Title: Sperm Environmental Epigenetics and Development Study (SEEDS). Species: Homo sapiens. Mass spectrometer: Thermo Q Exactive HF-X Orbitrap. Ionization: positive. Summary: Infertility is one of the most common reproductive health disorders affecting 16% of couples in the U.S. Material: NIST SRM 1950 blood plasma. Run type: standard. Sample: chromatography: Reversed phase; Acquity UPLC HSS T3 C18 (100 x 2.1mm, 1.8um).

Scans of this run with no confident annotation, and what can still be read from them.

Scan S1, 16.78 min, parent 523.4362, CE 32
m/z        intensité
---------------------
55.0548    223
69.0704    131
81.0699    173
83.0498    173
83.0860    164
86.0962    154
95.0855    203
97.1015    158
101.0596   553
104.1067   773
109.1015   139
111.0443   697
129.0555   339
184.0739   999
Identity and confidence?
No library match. No confident formula. Low-mass fragments fit 111.0443 C6H7O2+, 109.1015 C8H13+, 104.1067 C5H14NO+, 101.0596 C5H9O2+, 97.1015 C7H13+, 95.0855 C7H11+, 86.0962 C5H12N+, 83.0860 C6H11+, 83.0498 C5H7O+, 81.0699 C6H9+, 69.0704 C5H9+, 55.0548 C4H7+.

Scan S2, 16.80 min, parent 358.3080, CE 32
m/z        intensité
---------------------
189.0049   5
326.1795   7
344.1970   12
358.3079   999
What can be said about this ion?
Ion formula C22H41NNaO+; adduct and structure open. Another ion of the same compound would help confirm this.

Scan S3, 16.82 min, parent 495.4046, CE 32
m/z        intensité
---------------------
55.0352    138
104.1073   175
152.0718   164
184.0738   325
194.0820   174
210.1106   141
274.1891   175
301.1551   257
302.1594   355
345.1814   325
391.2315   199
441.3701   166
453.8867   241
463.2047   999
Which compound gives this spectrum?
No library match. No confident formula. Low-mass fragments fit 104.1073 C5H14NO+.

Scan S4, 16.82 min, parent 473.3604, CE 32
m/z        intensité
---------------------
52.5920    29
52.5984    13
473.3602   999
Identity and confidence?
Tentative composition C28H50NaO4+. Another ion of the same compound would help confirm this.

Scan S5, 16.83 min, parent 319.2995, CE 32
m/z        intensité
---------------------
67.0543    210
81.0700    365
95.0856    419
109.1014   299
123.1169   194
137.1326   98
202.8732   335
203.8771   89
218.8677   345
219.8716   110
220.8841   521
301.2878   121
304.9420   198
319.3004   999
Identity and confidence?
Tentative composition C22H39O+. Another ion of the same compound would help confirm this.

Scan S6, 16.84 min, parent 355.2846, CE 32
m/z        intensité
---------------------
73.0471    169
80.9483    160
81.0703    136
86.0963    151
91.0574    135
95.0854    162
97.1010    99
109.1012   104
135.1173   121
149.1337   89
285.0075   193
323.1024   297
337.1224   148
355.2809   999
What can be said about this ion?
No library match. No confident formula. Low-mass fragments fit 135.1173 C10H15+, 109.1012 C8H13+, 97.1010 C7H13+, 95.0854 C7H11+, 86.0963 C5H12N+, 81.0703 C6H9+.

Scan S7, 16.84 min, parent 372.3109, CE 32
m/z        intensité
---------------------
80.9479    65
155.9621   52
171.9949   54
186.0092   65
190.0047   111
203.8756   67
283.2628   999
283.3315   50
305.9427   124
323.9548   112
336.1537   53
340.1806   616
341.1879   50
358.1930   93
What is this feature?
Tentative composition C21H42NO4+. The spectrum may be mixed.
Assigned peaks: 283.2628 C18H35O2+ loss of C3H7NO2

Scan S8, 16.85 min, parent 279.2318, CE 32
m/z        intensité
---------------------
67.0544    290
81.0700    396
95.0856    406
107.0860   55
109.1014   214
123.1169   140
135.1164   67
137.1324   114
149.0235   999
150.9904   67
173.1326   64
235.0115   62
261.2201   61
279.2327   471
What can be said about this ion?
Ion formula C18H31O2+; adduct and structure open. Likely class: Fatty Acyls.
Assigned peaks: 279.2327 C18H31O2+ (precursor); 137.1324 C10H17+; 135.1164 C10H15+; 123.1169 C9H15+; 109.1014 C8H13+; 107.0860 C8H11+; 95.0856 C7H11+; 81.0700 C6H9+; 67.0544 C5H7+

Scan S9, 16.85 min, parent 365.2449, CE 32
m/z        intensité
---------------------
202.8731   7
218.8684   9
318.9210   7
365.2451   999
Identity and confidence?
Tentative composition C23H34NaO2+. Another ion of the same compound would help confirm this.

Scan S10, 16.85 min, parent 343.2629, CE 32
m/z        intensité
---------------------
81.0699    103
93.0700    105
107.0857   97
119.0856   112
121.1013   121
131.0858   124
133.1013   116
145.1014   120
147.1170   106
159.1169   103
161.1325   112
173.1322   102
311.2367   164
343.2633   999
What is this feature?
Tentatively the lipid FA 22:6 methyl ester (C23H34O2, [M+H]+).
Assigned peaks: 343.2633 C23H35O2+ (precursor); 311.2367 C22H31O+ loss of CH4O; 173.1322 C13H17+; 161.1325 C12H17+; 159.1169 C12H15+; 147.1170 C11H15+; 145.1014 C11H13+; 133.1013 C10H13+; 131.0858 C10H11+; 121.1013 C9H13+; 119.0856 C9H11+; 107.0857 C8H11+; 93.0700 C7H9+; 81.0699 C6H9+

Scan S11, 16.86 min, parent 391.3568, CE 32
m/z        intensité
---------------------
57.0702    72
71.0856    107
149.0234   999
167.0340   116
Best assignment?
Ion formula C26H47O2+; adduct and structure open. This scan alone may not settle the call. Much of the strong signal is not assigned to this ion. The spectrum may be mixed.

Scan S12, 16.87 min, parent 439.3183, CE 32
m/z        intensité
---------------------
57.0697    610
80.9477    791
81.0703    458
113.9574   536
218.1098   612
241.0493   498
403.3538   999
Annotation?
Ion formula C27H44NaO3+; adduct and structure open. Another ion of the same compound would help confirm this.

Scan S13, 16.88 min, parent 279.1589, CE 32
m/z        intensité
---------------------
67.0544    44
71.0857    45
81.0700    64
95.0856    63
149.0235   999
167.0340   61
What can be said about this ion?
C16H23O4+; most likely C16H22O4 as [M+H]+. No structure assigned. Likely class: Benzene and substituted derivatives.
Assigned peaks: 167.0340 C8H7O4+; 149.0235 C8H5O3+; 95.0856 C7H11+; 81.0700 C6H9+; 71.0857 C5H11+; 67.0544 C5H7+
Chance of each structure for C16H22O4 [M+H]+: Dibutyl phthalate, CCCCOC(=O)c1ccccc1C(=O)OCCCC (0.30); Diisobutyl phthalate, CC(C)COC(=O)c1ccccc1C(=O)OCC(C)C (0.08); not listed (0.62)

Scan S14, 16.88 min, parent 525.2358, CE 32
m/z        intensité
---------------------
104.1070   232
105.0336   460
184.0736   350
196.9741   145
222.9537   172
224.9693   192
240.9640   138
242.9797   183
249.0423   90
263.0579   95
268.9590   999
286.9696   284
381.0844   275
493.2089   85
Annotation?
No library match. Ranked ion formulas (unconfirmed): C22H38N4NaO7S+ 0.15. Low-mass fragments fit 104.1070 C5H14NO+.

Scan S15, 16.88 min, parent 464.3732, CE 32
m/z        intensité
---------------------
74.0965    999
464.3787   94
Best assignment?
Tentative composition C28H50NO4+. This scan alone may not settle the call.
Assigned peaks: 464.3787 C28H50NO4+ (precursor); 74.0965 C4H12N+

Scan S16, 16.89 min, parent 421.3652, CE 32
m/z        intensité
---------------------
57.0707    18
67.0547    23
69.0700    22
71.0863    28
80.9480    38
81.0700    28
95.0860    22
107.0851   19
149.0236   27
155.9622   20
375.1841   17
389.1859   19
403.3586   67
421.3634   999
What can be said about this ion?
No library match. No confident formula. Low-mass fragments fit 107.0851 C8H11+, 95.0860 C7H11+, 81.0700 C6H9+, 69.0700 C5H9+, 67.0547 C5H7+.

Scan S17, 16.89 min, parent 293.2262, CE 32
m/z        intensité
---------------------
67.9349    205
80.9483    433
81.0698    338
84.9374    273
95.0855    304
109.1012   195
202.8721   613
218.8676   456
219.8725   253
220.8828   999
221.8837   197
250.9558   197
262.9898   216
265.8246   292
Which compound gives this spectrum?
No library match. No confident formula. Low-mass fragments fit 109.1012 C8H13+, 95.0855 C7H11+, 81.0698 C6H9+.

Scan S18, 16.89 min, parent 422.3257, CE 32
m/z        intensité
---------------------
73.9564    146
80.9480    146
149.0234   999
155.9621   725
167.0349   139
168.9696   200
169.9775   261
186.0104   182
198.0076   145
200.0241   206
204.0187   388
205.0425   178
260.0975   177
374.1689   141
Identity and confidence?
Ion formula C25H44NO4+; adduct and structure open. This scan alone may not settle the call.

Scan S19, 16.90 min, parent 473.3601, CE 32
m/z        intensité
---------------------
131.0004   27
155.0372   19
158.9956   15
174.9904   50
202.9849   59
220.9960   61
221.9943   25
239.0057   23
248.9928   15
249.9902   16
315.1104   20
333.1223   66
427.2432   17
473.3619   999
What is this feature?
Tentative composition C28H50NaO4+. Another ion of the same compound would help confirm this.

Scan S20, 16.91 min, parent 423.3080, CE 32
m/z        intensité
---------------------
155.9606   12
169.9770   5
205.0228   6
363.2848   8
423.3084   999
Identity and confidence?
Tentative composition C23H44NaO5+. Another ion of the same compound would help confirm this.

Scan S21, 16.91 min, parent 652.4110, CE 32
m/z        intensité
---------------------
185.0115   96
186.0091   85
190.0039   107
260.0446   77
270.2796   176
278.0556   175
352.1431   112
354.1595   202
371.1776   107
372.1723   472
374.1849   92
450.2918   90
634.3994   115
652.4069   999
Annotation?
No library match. No confident formula. Mass differences fit H2O to 634.3994.

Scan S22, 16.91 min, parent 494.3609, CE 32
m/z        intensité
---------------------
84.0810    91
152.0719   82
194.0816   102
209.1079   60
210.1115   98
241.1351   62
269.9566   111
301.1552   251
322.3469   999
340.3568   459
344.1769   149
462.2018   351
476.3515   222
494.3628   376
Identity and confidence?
Probably LPE O-20:1, C25H52NO6P, as [M+H]+.
Assigned peaks: 494.3628 C25H53NO6P+ (precursor); 476.3515 C25H51NO5P+ loss of H2O; 340.3568 C22H46NO+; 322.3469 C22H44N+; 194.0816 C10H12NO3+; 84.0810 C5H10N+

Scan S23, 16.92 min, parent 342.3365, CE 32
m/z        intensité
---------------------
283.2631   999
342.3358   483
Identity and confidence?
Tentatively hexadecanoylcholine, CCCCCCCCCCCCCCCC(=O)OCC[N+](C)(C)C or a related isomer (C21H44NO2, [M]+). Likely class: Organonitrogen compounds. The spectrum may be mixed.
Assigned peaks: 342.3358 C21H44NO2+ (precursor); 283.2631 C18H35O2+ loss of C3H9N
Chance of each structure for C21H44NO2 [M]+: hexadecanoylcholine, CCCCCCCCCCCCCCCC(=O)OCC[N+](C)(C)C (0.41); not listed (0.59)

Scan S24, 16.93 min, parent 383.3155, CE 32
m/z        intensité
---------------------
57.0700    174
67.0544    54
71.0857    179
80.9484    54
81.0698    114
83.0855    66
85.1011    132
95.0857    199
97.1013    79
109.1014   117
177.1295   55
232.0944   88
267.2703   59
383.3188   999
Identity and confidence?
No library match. Ranked ion formulas (unconfirmed): C23H43O4+ 0.81. If right, neutral C23H42O4, [M+H]+. If C23H43O4+: assigned ions: 109.1014 C8H13+, 97.1013 C7H13+, 95.0857 C7H11+, 85.1011 C6H13+, 83.0855 C6H11+, 81.0698 C6H9+, 71.0857 C5H11+, 67.0544 C5H7+, 57.0700 C4H9+.

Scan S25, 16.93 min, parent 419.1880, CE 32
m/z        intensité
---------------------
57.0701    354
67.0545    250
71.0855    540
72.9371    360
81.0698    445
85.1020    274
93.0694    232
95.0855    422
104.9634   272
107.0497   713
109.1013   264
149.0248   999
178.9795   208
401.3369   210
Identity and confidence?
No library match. No confident formula. Low-mass fragments fit 109.1013 C8H13+, 107.0497 C7H7O+, 95.0855 C7H11+, 81.0698 C6H9+, 71.0855 C5H11+, 67.0545 C5H7+, 57.0701 C4H9+.

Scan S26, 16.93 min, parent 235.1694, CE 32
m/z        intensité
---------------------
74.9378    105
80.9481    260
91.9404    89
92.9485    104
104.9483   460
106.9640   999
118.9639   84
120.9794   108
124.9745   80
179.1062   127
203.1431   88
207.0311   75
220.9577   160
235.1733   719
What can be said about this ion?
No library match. No confident formula. The spectrum may be mixed.

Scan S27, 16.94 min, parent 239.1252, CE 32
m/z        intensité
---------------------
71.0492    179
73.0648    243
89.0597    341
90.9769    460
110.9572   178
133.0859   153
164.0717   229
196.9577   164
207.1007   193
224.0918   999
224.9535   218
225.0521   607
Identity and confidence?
Reads as metal adduct ion. This scan alone may not settle the call. The spectrum may be mixed.

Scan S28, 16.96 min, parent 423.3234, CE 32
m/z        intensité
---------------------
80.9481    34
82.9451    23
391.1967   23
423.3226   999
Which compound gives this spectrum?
Ion formula C27H44NaO2+; adduct and structure open. Another ion of the same compound would help confirm this.

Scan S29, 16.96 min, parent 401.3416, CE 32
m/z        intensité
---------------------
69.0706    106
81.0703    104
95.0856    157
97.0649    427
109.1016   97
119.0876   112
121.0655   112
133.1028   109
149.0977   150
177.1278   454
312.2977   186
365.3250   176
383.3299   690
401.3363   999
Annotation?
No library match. Ranked ion formulas (unconfirmed): C27H45O2+ 0.95. If C27H45O2+: main product ions: 383.3299 C27H43O+, 177.1278 C12H17O+, 121.0655 C8H9O+, 109.1016 C8H13+, 97.0649 C6H9O+, 95.0856 C7H11+, 81.0703 C6H9+, 69.0706 C5H9+.
